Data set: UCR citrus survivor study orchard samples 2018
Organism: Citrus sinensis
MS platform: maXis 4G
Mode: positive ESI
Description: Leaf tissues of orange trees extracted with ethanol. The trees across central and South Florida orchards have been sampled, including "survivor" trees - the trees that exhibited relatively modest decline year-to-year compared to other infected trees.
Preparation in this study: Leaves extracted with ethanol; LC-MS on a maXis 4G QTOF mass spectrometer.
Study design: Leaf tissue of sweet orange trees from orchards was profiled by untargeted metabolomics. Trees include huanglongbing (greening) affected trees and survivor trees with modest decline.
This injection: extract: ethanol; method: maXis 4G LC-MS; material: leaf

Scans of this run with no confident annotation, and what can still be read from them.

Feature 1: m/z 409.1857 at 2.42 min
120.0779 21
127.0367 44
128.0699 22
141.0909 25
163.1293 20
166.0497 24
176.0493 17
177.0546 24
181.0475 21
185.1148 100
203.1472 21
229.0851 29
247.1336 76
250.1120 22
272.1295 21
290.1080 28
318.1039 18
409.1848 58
Losses from the precursor: C6H10O5 to 247.1336. Ion formula C21H29O8+; adduct and structure open. This scan alone may not settle the call. Much of the strong signal is not assigned to this ion.

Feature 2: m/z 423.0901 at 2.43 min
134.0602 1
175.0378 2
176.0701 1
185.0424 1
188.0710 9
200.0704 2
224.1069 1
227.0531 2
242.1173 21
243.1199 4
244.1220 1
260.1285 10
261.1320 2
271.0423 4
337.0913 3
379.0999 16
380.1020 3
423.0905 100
Losses from the precursor: CO2 to 379.0999. Ion formula C17H20NaO11+; adduct and structure open. This scan alone may not settle the call.

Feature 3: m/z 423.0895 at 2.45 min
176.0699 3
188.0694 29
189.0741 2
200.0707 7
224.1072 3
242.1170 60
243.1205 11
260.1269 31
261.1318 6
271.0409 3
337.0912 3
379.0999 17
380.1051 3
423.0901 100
Losses from the precursor: CO2 to 379.0999. Ion formula C17H20NaO11+; adduct and structure open. This scan alone may not settle the call.

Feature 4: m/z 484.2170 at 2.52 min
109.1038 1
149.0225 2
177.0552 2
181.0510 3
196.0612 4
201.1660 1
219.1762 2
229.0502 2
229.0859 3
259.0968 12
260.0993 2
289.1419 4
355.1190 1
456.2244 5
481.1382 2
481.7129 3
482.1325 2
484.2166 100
Likely formula C22H31N5O6 ([M+Na]+, ion C22H31N5NaO6+). Likely class: Carboxylic acids and derivatives. Another ion of the same compound would help confirm this. (p = 0.85)

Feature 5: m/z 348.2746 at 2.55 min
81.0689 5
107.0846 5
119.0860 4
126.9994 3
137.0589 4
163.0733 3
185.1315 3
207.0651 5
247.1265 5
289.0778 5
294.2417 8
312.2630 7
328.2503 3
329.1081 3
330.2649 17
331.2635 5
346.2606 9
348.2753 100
Losses from the precursor: 3 H2O to 294.2417. Ion formula C18H38NO5+; adduct and structure open. This scan alone may not settle the call.

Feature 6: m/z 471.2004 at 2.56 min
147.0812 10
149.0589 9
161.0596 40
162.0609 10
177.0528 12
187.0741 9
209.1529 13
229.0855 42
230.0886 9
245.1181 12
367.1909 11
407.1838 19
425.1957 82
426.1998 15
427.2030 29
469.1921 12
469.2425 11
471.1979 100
Losses from the precursor: CH2O2 to 425.1957, CH2O2 + H2O to 407.1838. [M+H]+ of C26H30O8; best candidate, uncertain: Limonin, CC1(C)OC2CC(=O)OCC23C1CC(=O)C1(C)C3CCC2(C)C(c3ccoc3)OC(=O)C3OC321. (p = 0.57).
Chance of each structure for C26H30O8 [M+H]+: Limonin, CC1(C)OC2CC(=O)OCC23C1CC(=O)C1(C)C3CCC2(C)C(c3ccoc3)OC(=O)C3OC321: 0.57; CC1(O)CC2CC(=O)OCC23C1CC(=O)C1(C)C3CCC2(C)C(c3ccoc3)OC(=O)C3OC321: 0.08; CC1(C)OC2CC(=O)OCC23C1CC(=O)C1(C)C3CCC2(C)C(c3ccco3)OC(=O)C3OC321: 0.08; not listed: 0.27

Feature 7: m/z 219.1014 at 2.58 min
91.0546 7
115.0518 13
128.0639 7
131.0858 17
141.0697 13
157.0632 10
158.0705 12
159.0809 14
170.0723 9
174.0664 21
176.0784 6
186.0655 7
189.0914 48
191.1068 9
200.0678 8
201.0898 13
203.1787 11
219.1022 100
Losses from the precursor: H2O to 201.0898, CO to 191.1068, CH2O to 189.0914, C2H4O2 to 159.0809. Likely formula C13H14O3 ([M+H]+, ion C13H15O3+). (p = 0.77)

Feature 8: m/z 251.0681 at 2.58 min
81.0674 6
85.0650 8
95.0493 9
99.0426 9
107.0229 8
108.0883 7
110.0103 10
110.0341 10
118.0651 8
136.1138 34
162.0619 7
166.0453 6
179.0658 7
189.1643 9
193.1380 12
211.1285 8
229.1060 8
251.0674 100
Ion formula C14H12NaO3+; adduct and structure open. Another ion of the same compound would help confirm this.

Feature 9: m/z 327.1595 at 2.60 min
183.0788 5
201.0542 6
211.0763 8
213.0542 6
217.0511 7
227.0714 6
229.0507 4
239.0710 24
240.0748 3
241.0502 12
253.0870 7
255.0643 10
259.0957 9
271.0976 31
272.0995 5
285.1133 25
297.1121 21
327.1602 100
Losses from the precursor: C3H6 to 285.1133, C4H8 to 271.0976, C5H8 to 259.0957. Ion formula C20H23O4+; adduct and structure open. This scan alone may not settle the call.

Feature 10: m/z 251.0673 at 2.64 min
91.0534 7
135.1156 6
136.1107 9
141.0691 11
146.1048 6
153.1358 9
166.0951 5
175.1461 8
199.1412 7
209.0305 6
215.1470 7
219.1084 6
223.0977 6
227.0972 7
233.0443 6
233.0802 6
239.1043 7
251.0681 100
Low-mass fragments fit 141.0691 C11H9+, 91.0534 C7H7+. Commonly read as 91.0534 (benzyl or tropylium), though other structures fit.

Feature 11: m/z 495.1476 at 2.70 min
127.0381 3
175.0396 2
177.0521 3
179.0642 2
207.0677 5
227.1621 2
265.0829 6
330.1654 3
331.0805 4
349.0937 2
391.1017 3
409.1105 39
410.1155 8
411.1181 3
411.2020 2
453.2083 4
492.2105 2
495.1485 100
[M+Na]+ of C21H28O12; a weak lead is COc1cc(C=CC(=O)OCC2OC(OC(C)(C)C(=O)O)C(O)C(O)C2O)cc(OC)c1O or something close to it. Likely class: Cinnamic acids and derivatives. (p = 0.59).
Chance of each structure for C21H28O12 [M+Na]+: COc1cc(C=CC(=O)OCC2OC(OC(C)(C)C(=O)O)C(O)C(O)C2O)cc(OC)c1O: 0.59; not listed: 0.41

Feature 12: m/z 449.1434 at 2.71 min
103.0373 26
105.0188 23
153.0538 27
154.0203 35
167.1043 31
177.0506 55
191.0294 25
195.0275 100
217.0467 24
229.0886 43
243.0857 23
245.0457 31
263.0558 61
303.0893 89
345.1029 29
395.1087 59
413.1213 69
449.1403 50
Losses from the precursor: 2 H2O to 413.1213. Low-mass fragments fit 105.0188 C3H5O4+. Tentative formulas, best first: C21H20F3N4O4+ 0.11.

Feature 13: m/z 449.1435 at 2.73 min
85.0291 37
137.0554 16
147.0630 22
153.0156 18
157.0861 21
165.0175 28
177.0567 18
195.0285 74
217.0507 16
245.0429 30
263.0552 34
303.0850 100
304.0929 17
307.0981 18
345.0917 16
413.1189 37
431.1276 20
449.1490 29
Losses from the precursor: C6H10O4 to 303.0850. Low-mass fragments fit 157.0861 C8H13O3+.

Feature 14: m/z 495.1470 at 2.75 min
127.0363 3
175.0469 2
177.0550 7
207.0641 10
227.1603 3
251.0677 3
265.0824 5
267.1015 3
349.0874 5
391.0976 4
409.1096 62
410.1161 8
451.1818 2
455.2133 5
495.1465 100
Likely formula C21H28O12 ([M+Na]+, ion C21H28NaO12+). (p = 0.75).
Chance of each structure for C21H28O12 [M+Na]+: COc1cc(C=CC(=O)OCC2OC(OC(C)(C)C(=O)O)C(O)C(O)C2O)cc(OC)c1O: 0.19; not listed: 0.81

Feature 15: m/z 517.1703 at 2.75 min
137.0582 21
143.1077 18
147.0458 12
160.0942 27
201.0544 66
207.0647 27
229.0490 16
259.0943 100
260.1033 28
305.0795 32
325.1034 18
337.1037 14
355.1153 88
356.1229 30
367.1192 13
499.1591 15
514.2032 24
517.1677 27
Losses from the precursor: H2O to 499.1591, C6H10O5 to 355.1153. Best ion formula, uncertain: C26H29O11+. This scan alone may not settle the call.

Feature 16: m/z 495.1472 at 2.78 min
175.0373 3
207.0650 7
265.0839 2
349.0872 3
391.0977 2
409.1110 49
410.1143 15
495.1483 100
Fragments: 391.0977 C17H20NaO9+, 349.0872 C15H18NaO8+, 207.0650 C11H11O4+. [M+Na]+ of C21H28O12; probably COc1cc(C=CC(=O)OCC2OC(OC(C)(C)C(=O)O)C(O)C(O)C2O)cc(OC)c1O or a near isomer. Likely class: Cinnamic acids and derivatives. (p = 0.72).
Chance of each structure for C21H28O12 [M+Na]+: COc1cc(C=CC(=O)OCC2OC(OC(C)(C)C(=O)O)C(O)C(O)C2O)cc(OC)c1O: 0.72; not listed: 0.28

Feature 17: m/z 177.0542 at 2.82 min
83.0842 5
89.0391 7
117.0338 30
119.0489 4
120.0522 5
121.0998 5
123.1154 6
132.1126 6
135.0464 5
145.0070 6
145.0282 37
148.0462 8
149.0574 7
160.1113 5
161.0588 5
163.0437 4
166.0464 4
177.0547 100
Losses from the precursor: CH4O to 145.0282, C2H4O2 to 117.0338. Likely formula C10H8O3 ([M+H]+, ion C10H9O3+). (p = 0.88)

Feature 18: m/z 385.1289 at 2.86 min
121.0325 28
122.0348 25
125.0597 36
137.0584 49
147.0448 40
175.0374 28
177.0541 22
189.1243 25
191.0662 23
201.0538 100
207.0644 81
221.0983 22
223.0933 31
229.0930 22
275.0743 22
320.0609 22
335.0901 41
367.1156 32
Best ion formula, uncertain: C21H21O7+. This scan alone may not settle the call.

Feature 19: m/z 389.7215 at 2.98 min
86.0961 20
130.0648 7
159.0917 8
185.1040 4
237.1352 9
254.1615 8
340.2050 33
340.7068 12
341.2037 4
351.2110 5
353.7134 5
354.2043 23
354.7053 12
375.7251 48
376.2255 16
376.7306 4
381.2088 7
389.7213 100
Low-mass fragments fit 159.0917 C10H11N2+, 130.0648 C9H8N+, 86.0961 C5H12N+. Commonly read as 159.0917 (tryptophan immonium), 86.0961 (leucine or isoleucine immonium), though other structures fit.

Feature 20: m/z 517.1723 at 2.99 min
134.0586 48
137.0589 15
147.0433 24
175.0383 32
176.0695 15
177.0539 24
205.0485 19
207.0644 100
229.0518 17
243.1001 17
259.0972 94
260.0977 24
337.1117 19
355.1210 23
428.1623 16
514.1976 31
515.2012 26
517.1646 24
Likely formula C26H28O11 ([M+H]+, ion C26H29O11+). This scan alone may not settle the call. (p = 0.77)

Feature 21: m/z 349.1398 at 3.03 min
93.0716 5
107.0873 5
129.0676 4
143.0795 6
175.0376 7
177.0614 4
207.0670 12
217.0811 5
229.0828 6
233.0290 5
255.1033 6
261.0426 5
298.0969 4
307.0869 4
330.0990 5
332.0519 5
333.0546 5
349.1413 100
Best ion formula, uncertain: C20H22NaO4+. This scan alone may not settle the call.

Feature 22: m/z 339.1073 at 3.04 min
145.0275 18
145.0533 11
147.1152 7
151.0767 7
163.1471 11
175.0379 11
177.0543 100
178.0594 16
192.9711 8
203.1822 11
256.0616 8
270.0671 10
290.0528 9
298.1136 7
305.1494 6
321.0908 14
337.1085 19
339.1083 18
Losses from the precursor: C6H10O5 to 177.0543. Assigned ions: 177.0543 C10H9O3+, 175.0379 C10H7O3+, 145.0275 C9H5O2+. Likely formula C16H18O8 ([M+H]+, ion C16H19O8+). (p = 0.78)

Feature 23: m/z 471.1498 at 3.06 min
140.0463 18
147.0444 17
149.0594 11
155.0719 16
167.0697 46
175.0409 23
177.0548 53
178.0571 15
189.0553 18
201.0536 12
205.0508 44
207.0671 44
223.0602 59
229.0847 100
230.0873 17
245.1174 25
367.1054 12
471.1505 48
Losses from the precursor: C12H20O10 to 147.0444. Likely formula C21H26O12 ([M+H]+, ion C21H27O12+). (p = 0.76).
Chance of each structure for C21H26O12 [M+H]+: COc1cc(C=CC(=O)OCC2OC(OC3COC(=O)C3)C(O)C(O)C2O)cc(OC)c1O (in silico): 0.13; not listed: 0.87

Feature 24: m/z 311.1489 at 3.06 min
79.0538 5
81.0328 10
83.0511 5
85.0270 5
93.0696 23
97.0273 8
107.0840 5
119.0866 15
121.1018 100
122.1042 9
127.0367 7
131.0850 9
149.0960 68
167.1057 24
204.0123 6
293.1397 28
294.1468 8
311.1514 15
Losses from the precursor: C6H10O5 to 149.0960. Ion formula C16H23O6+; adduct and structure open. This scan alone may not settle the call. (p = 0.97)

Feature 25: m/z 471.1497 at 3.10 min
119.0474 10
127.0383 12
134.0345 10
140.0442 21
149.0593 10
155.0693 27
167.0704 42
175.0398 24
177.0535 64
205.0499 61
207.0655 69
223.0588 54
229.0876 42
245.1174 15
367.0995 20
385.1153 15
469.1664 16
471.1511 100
Likely formula C21H26O12 ([M+H]+, ion C21H27O12+). (p = 0.78).
Chance of each structure for C21H26O12 [M+H]+: COc1cc(C=CC(=O)OCC2OC(OC3COC(=O)C3)C(O)C(O)C2O)cc(OC)c1O (in silico): 0.13; not listed: 0.87
